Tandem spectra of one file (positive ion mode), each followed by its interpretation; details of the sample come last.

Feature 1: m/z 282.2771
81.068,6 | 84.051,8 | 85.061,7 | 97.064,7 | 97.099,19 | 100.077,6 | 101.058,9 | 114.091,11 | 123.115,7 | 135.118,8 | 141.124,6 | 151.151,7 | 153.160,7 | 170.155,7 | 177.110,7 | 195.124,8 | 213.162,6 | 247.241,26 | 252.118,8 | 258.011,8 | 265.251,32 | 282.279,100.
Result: Composition C18H36NO+; not identified further. A better scan would help confirm this. RT 7.2 min.

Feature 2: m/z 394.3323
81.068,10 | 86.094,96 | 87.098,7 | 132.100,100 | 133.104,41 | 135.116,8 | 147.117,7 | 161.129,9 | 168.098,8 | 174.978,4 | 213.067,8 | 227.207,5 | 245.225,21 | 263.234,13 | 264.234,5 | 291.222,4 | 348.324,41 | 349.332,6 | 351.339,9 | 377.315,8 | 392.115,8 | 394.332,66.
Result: Composition C24H44NO3+; not identified further. A better scan would help confirm this. Much of the strong signal is not assigned to this ion. RT 7.2 min.

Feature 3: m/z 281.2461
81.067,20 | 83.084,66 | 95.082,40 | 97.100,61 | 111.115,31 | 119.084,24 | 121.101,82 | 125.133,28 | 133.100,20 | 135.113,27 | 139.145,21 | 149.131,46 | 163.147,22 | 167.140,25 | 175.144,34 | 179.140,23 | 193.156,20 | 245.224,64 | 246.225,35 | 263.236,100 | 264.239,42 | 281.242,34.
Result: Composition C18H33O2+; not identified further. A better scan would help confirm this. Much of the strong signal is not assigned to this ion. RT 7.3 min.

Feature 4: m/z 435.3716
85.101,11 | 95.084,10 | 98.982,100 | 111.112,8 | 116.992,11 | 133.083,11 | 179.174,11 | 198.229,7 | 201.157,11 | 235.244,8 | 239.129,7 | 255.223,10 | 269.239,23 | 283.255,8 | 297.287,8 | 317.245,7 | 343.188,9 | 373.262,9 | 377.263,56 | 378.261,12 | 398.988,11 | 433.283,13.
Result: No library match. No formula scored well. By mass alone: 85.101 C6H13+. RT 7.3 min.

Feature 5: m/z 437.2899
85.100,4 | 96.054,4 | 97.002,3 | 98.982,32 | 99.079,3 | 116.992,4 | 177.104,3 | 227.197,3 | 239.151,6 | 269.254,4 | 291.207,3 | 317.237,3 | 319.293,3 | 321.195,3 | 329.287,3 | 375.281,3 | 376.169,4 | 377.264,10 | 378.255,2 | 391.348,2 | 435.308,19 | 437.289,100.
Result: Ion formula probably C23H42NaO6+. A better scan would help confirm this. RT 7.3 min.

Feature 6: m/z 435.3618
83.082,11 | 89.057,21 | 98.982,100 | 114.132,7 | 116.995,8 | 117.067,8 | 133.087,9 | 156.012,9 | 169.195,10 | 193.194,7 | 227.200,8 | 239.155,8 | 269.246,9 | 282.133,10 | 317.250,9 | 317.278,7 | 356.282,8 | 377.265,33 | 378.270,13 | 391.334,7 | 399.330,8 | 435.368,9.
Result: Ion formula probably C24H52O4P+. A better scan would help confirm this. Much of the strong signal is not assigned to this ion. RT 7.3 min.

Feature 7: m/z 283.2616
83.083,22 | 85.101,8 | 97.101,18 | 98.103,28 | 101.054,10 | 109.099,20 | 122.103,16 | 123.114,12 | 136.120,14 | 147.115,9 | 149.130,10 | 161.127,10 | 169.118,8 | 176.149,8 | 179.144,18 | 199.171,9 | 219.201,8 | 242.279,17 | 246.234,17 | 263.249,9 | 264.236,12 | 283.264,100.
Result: Composition C18H35O2+; not identified further. A better scan would help confirm this. Much of the strong signal is not assigned to this ion. RT 7.3 min.

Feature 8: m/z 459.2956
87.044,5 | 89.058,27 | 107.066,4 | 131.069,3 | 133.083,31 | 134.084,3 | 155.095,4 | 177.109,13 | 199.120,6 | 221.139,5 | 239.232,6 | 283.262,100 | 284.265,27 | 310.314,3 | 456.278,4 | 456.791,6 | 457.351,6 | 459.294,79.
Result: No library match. No formula scored well. Precursor loses C6H8O6 to 283.262. By mass alone: 87.044 C4H7O2+. RT 7.4 min.

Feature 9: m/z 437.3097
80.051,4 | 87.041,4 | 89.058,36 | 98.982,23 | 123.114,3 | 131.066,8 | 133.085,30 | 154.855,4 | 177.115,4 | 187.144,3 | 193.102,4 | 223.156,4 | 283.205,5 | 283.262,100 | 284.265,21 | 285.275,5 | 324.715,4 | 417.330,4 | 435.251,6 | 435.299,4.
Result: Ion formula probably C22H45O8+. A better scan would help confirm this. RT 7.4 min.

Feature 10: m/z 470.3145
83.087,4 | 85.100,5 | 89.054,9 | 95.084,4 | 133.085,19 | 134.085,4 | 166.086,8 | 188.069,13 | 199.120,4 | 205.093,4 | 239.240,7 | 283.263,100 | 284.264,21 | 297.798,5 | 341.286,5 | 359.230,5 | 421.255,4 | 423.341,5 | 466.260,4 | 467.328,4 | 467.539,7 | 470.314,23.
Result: Ion formula probably C25H44NO7+. A better scan would help confirm this. Estimated probability 0.67. RT 7.4 min.

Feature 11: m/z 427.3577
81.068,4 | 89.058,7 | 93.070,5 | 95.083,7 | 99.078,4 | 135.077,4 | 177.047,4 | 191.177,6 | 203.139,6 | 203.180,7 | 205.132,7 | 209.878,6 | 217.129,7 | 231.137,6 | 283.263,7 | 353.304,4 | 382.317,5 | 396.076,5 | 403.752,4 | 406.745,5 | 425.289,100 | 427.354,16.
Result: Composition C29H47O2+; not identified further. A better scan would help confirm this. Much of the strong signal is not assigned to this ion. RT 7.5 min.

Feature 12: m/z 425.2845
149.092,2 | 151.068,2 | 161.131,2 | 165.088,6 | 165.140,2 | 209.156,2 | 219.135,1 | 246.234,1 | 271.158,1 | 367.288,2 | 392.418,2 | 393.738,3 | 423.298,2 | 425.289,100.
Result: Ion formula probably C22H42NaO6+. A better scan would help confirm this. RT 7.5 min.

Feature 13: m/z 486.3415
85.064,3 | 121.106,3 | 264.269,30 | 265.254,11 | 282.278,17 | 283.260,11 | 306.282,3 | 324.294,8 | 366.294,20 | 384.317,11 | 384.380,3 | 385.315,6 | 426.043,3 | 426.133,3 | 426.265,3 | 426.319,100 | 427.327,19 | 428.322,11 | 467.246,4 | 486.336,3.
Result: Fragment formulas: 426.319 C24H44NO5+, 282.278 C18H36NO+, 264.269 C18H34N+. Tentatively [(2S,3S,4R)-2-acetamido-3,4-diacetyloxyoctadecyl] acetate, CCCCCCCCCCCCCCC(OC(C)=O)C(OC(C)=O)C(COC(C)=O)NC(C)=O or a related isomer (C26H47NO7, [M+H]+). Likely class: Carboxylic acids and derivatives. Estimated probability 0.56. RT 7.5 min.
Candidates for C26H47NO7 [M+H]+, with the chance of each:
  [(2S,3S,4R)-2-acetamido-3,4-diacetyloxyoctadecyl] acetate, CCCCCCCCCCCCCCC(OC(C)=O)C(OC(C)=O)C(COC(C)=O)NC(C)=O 0.56
  CC(=O)NC(COC(C)=O)C(OC(C)=O)C(CCCCCCCCCCCC(C)C)OC(C)=O (in silico) 0.05
  not listed 0.39

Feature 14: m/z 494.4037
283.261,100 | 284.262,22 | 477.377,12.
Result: Composition C26H56NO7+; not identified further. Much of the strong signal is not assigned to this ion. RT 7.5 min.

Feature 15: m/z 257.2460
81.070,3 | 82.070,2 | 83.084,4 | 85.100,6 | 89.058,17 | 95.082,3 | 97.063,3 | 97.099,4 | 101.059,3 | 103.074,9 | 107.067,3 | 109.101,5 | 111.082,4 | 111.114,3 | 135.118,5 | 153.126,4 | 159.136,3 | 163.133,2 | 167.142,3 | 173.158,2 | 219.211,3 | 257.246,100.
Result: Ion formula probably C16H33O2+. RT 7.6 min.

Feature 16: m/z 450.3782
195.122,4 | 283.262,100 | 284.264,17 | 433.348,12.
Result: Composition C24H52NO6+; not identified further. Much of the strong signal is not assigned to this ion. RT 7.6 min.

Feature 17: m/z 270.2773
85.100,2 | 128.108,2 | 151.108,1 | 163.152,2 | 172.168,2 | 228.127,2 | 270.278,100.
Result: Ion formula probably C17H36NO+. A better scan would help confirm this. RT 7.6 min.

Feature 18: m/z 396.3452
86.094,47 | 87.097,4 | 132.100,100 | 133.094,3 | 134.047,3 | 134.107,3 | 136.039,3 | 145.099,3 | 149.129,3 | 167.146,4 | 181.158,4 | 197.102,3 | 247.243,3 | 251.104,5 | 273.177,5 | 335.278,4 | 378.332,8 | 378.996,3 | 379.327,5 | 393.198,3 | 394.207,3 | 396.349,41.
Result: Composition C24H46NO3+; not identified further. A better scan would help confirm this. Much of the strong signal is not assigned to this ion. RT 7.7 min.

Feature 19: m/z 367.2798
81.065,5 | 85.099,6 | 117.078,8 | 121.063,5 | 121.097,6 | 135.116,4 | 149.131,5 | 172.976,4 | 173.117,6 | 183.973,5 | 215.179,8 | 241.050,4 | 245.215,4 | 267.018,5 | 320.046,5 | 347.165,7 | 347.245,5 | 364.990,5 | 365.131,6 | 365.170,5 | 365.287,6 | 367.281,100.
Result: Ion formula probably C20H40NaO4+. A better scan would help confirm this. RT 7.7 min.

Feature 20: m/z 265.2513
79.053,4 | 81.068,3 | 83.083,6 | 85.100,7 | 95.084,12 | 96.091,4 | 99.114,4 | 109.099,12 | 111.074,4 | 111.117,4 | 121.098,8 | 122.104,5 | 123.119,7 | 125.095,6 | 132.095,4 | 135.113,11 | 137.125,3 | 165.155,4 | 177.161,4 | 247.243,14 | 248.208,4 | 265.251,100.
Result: Ion formula probably C18H33O+. RT 7.7 min.

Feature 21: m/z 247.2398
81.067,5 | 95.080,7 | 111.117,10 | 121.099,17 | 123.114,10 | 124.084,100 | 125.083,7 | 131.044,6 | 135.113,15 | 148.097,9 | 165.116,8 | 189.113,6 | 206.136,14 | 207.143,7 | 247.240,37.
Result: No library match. No formula scored well. By mass alone: 111.117 C8H15+. RT 7.7 min.

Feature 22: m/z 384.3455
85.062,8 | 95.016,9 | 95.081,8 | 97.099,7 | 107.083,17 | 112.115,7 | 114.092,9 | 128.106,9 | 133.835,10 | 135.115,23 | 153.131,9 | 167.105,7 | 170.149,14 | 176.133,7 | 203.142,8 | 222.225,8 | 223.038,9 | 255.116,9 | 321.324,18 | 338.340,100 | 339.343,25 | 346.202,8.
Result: Main product ions: 338.340 C22H44NO+, 128.106 C7H14NO+, 114.092 C6H12NO+. Ion formula probably C23H46NO3+. RT 7.7 min.

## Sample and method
Species: Homo sapiens
MS platform: maXis impact HD
Preparation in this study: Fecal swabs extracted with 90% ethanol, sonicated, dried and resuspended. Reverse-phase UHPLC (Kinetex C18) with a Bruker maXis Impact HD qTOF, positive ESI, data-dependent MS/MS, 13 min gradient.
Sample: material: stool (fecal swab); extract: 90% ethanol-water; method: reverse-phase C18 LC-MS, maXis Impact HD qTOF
Data set: American Gut Phase 1 - Metabolomics
